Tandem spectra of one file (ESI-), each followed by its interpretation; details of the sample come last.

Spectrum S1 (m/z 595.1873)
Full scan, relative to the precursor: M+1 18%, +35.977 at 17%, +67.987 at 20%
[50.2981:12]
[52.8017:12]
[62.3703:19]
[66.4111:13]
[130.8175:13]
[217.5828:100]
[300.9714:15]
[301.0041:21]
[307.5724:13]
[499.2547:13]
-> Composition C24H35O17-; not identified further. A better scan would help confirm this. Some main peaks are unassigned, so the spectrum may be mixed. Elutes at 268 s. Energy setting: 40.

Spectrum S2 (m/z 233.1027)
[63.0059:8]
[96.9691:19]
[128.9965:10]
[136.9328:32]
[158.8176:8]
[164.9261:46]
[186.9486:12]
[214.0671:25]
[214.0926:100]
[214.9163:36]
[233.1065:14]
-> Reads as inorganic or metal-containing ion. A better scan would help confirm this. The spectrum may be mixed. Elutes at 268 s. Energy setting: 40.

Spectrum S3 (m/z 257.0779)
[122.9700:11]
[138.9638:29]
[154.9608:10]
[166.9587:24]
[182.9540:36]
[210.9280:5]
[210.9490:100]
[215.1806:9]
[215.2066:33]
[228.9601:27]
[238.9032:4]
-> Reads as inorganic or metal-containing ion. The spectrum may be mixed. Elutes at 269 s. Energy setting: 40.

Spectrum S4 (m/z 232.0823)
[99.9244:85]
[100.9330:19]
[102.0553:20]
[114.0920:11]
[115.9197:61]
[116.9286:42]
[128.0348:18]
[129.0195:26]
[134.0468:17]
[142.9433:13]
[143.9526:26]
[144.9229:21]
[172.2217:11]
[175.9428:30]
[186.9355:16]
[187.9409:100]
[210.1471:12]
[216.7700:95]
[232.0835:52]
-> Reads as inorganic or metal-containing ion. The spectrum may be mixed. Elutes at 269 s. Energy setting: 40.

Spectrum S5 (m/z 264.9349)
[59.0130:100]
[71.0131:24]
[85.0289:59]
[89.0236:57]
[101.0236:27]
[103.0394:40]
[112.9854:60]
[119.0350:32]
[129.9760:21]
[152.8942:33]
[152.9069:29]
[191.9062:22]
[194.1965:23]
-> Reads as salt cluster ion (C4H4O8Na2K-). A better scan would help confirm this. The spectrum may be mixed. Elutes at 270 s. Energy setting: 40.

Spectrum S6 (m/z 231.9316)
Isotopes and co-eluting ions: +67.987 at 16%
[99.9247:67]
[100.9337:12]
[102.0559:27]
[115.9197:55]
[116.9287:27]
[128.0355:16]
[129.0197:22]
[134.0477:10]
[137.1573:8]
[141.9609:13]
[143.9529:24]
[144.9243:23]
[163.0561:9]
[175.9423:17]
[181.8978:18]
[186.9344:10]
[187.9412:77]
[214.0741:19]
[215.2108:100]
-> Reads as inorganic or metal-containing ion. Elutes at 271 s. Energy setting: 40.

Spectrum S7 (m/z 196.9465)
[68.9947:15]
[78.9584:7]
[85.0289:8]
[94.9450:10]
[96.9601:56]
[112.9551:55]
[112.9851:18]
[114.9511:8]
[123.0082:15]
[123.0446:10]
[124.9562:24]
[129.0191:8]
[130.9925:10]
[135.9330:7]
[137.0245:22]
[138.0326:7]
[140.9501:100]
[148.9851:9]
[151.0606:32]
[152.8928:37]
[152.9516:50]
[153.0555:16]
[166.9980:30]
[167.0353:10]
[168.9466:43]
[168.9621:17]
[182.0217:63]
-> Formula: undetermined. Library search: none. The spectrum may be mixed. Elutes at 271 s. Energy setting: 40.

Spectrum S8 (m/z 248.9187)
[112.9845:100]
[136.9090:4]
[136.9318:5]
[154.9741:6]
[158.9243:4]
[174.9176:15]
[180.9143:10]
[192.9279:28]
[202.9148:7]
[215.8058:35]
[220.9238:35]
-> Reads as inorganic or metal-containing ion. The spectrum may be mixed. Elutes at 272 s. Energy setting: 40.

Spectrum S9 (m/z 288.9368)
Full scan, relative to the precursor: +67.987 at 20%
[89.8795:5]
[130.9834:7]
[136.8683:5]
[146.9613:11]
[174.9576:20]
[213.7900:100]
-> Reads as inorganic or metal-containing ion. Elutes at 272 s. Energy setting: 40.

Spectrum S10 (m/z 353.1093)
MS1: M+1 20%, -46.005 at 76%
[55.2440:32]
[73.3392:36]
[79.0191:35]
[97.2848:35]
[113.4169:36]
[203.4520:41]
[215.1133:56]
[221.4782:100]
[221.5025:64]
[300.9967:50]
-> Tentative composition C13H21O11-. A better scan would help confirm this. Some main peaks are unassigned, so the spectrum may be mixed. Elutes at 272 s. Energy setting: 40.

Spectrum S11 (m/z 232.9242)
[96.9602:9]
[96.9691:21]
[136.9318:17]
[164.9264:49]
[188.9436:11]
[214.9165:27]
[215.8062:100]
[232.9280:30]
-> Reads as inorganic or metal-containing ion. The spectrum may be mixed. Elutes at 272 s. Energy setting: 40.

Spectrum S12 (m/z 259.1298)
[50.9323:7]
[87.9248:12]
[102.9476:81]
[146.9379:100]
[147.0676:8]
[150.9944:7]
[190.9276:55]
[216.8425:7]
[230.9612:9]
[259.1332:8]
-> Reads as inorganic or metal-containing ion. The spectrum may be mixed. Elutes at 272 s. Energy setting: 40.

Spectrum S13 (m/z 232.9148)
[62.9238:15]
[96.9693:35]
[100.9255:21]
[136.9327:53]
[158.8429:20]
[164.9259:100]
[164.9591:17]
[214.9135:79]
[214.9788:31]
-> Reads as inorganic or metal-containing ion. The spectrum may be mixed. Elutes at 273 s. Energy setting: 40.

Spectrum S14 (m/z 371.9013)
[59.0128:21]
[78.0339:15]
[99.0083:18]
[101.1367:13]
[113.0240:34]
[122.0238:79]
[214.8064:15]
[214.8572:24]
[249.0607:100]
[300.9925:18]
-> Formula: undetermined. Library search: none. The spectrum may be mixed. Elutes at 273 s. Energy setting: 40.

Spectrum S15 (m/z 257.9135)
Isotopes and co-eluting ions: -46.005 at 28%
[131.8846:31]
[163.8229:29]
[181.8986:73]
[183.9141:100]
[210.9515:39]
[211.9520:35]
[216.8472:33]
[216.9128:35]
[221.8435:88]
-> Reads as inorganic or metal-containing ion. Elutes at 273 s. Energy setting: 40.

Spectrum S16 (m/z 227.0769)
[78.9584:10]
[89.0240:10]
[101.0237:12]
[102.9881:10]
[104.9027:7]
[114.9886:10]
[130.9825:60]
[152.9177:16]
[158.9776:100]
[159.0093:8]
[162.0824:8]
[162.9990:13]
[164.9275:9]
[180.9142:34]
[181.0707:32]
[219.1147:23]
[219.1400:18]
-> Reads as metal adduct ion. The spectrum may be mixed. Elutes at 273 s. Energy setting: 40.

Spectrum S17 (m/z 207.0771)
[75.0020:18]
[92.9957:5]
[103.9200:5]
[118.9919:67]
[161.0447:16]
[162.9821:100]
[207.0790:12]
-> Tentative composition C10H11N2O3-. This ion alone may not settle the call. Some main peaks are unassigned, so the spectrum may be mixed. The spectrum may be mixed. Elutes at 273 s. Energy setting: 40.

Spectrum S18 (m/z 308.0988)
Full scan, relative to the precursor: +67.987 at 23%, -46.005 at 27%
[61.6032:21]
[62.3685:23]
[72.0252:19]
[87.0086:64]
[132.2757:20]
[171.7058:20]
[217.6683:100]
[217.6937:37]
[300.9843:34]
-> Tentative composition C11H18NO9-. Some main peaks are unassigned, so the spectrum may be mixed. Elutes at 274 s. Energy setting: 40.

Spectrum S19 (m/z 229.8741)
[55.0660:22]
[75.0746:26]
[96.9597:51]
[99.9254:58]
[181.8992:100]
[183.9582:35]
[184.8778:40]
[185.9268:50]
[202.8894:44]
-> Reads as inorganic or metal-containing ion. The spectrum may be mixed. Elutes at 274 s. Energy setting: 40.

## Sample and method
Organism or sample type: Triticum aestivum
Instrument: Thermo Q Exactive HF-X Orbitrap
Study design: Two high-quality wheat cultivars with different processing quality were compared by untargeted metabolomics of mature grains. The design compares cultivar ZM7698 with ZM22 (the control), with six replicates each, in positive and negative ionisation modes.
Strain: Zhengmai 7698
Material: grain
Extract: 80% methanol
Method: negative polarity, C18
Sample metadata: sample source: wheat grains
Project: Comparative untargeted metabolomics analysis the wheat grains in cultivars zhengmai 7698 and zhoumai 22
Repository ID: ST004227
